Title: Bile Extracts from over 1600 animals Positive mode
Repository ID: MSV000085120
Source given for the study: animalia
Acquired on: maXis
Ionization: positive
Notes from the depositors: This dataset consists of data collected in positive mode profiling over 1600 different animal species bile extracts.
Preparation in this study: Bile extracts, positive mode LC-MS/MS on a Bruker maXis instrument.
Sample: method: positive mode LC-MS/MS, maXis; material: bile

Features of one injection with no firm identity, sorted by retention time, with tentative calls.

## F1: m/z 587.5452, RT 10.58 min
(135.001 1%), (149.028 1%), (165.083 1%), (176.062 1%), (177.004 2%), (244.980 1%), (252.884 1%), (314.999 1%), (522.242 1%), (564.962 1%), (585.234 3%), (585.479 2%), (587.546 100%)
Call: Reads as inorganic or metal-containing ion. A better scan would help confirm this. Confidence 0.78.

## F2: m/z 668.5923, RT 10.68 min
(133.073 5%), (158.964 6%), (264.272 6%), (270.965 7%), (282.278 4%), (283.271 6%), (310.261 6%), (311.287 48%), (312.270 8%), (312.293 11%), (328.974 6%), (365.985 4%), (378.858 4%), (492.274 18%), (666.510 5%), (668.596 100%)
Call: Tentative composition C44H78NO3+. A better scan would help confirm this.

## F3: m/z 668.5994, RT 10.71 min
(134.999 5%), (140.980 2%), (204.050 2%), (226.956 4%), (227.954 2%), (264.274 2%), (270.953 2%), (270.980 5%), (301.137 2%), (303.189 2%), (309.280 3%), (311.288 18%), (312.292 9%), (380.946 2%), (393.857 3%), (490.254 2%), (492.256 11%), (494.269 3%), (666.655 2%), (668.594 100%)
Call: Tentative composition C44H78NO3+. A better scan would help confirm this.

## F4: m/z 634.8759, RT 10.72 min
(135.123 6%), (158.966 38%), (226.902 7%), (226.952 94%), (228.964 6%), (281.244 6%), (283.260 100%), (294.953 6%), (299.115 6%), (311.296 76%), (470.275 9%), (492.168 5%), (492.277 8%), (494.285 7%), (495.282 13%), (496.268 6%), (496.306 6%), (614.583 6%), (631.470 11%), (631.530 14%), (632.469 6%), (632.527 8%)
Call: Reads as inorganic or metal-containing ion. Confidence 0.80.

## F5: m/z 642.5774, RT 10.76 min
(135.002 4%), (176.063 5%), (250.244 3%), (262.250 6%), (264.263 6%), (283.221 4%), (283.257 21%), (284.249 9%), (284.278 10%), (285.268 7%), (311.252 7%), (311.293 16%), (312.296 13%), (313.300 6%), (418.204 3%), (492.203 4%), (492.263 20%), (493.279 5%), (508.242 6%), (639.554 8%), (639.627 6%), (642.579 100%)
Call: Tentative composition C42H76NO3+. A better scan would help confirm this.

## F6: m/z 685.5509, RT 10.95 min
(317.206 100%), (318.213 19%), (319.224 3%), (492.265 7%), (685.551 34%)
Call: C45H74NaO3+; most likely C45H74O3 as [M+Na]+. No structure assigned. Class: Steroids and steroid derivatives. Confidence 0.82.

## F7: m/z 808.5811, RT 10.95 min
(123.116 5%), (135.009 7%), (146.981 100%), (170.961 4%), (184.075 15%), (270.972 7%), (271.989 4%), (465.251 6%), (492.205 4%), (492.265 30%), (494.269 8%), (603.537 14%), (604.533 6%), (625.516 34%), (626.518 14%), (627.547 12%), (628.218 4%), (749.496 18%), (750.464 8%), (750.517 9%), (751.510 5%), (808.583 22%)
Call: Tentative composition C46H83NO8P+. Confidence 0.61.
Peak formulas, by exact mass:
- m/z 808.583 C46H83NO8P+ (precursor)
- m/z 603.537 C39H71O4+
- m/z 492.265 C23H43NO8P+
- m/z 184.075 C12H10NO+
- m/z 123.116 C9H15+

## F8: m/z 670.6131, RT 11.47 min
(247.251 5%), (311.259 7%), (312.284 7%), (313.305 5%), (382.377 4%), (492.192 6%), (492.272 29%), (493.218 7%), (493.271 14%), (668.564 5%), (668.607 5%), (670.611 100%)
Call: Tentative composition C44H80NO3+. A better scan would help confirm this.

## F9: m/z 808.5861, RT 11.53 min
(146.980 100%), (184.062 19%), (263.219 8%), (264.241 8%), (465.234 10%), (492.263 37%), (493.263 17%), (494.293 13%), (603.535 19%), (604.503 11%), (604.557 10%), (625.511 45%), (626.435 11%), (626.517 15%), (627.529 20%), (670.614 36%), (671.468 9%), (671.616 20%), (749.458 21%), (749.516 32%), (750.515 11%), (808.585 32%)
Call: Tentative composition C46H83NO8P+. A better scan would help confirm this.

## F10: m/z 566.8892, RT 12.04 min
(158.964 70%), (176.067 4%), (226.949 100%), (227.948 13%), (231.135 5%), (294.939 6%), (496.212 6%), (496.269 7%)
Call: Reads as inorganic or metal-containing ion. Confidence 0.80.

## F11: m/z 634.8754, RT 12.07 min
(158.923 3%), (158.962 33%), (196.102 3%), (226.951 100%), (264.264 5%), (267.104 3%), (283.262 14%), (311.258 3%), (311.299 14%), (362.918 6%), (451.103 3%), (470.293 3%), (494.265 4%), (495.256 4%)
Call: Reads as inorganic or metal-containing ion. Confidence 0.80.

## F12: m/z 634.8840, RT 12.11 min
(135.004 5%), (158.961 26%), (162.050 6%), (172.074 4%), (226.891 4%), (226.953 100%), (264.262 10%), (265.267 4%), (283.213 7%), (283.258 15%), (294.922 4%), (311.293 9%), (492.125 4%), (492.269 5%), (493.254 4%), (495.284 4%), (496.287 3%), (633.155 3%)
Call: Reads as inorganic or metal-containing ion. A better scan would help confirm this. Confidence 0.78.

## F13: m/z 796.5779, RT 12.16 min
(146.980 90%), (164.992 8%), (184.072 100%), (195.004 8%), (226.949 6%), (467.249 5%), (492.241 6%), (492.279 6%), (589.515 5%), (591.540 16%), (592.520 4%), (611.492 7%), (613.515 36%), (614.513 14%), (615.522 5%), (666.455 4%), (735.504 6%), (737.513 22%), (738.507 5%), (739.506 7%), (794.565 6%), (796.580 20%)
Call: C45H83NO8P+; most likely C45H82NO8P as [M+H]+. No structure assigned. A better scan would help confirm this. Confidence 0.74.
Peak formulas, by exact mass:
- m/z 796.580 C45H83NO8P+ (precursor)
- m/z 738.507 C41H73NO8P+
- m/z 737.513 C42H74O8P+
- m/z 614.513 C39H68NO4+
- m/z 613.515 C40H69O4+
- m/z 611.492 C33H72O7P+
- m/z 591.540 C35H76O4P+
- m/z 589.515 C38H69O4+
- m/z 195.004 C5H8O6P+
- m/z 184.072 C5H15NO4P+
- m/z 164.992 C4H6O5P+

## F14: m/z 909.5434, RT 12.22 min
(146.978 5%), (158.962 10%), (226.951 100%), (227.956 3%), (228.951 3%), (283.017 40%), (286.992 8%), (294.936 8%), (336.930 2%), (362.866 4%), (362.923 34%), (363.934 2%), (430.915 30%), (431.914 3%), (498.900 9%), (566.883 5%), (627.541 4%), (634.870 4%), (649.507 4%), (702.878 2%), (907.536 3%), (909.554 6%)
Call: The ion is C47H83NaO13P+. Some main peaks are unassigned, so the spectrum may be mixed.

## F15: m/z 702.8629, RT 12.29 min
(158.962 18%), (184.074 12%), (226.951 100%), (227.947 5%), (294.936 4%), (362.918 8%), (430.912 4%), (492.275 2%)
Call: Likely salt cluster ion: C7H14O21P2Na9+. A better scan would help confirm this. Confidence 0.79.

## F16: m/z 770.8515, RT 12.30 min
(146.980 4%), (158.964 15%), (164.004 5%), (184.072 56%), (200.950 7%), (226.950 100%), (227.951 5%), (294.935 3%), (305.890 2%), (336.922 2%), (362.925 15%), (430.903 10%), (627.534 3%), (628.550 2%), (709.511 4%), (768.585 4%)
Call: Likely salt cluster ion: C11H7O18F6Na10+. A better scan would help confirm this. Confidence 0.88.

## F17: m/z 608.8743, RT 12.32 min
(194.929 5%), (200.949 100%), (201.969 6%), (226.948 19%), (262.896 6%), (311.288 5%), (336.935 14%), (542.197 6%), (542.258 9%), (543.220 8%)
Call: Reads as inorganic or metal-containing ion. A better scan would help confirm this. Confidence 0.78.

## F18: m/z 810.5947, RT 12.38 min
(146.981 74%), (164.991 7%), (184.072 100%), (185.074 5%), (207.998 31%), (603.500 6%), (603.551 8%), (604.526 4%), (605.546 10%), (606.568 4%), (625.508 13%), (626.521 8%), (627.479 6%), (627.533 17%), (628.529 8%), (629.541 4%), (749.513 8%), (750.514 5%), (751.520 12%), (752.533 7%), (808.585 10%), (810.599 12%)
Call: Likely the lipid PC 38:4 (C46H84NO8P, [M+H]+). Confidence 0.75.
Peak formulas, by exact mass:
- m/z 810.599 C46H85NO8P+ (precursor)
- m/z 751.520 C43H76O8P+
- m/z 628.529 C40H70NO4+
- m/z 627.533 C41H71O4+
- m/z 625.508 C34H74O7P+
- m/z 605.546 C39H73O4+
- m/z 603.500 C38H67O5+
- m/z 207.998 C5H7NO6P+
- m/z 184.072 C5H15NO4P+

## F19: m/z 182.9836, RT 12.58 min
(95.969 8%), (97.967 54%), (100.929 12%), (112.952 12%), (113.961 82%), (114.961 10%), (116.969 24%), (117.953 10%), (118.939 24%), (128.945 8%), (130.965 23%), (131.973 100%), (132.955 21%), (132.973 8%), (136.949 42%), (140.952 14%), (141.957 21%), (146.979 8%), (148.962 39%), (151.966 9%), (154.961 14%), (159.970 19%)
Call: Reads as inorganic or metal-containing ion. Confidence 0.80.
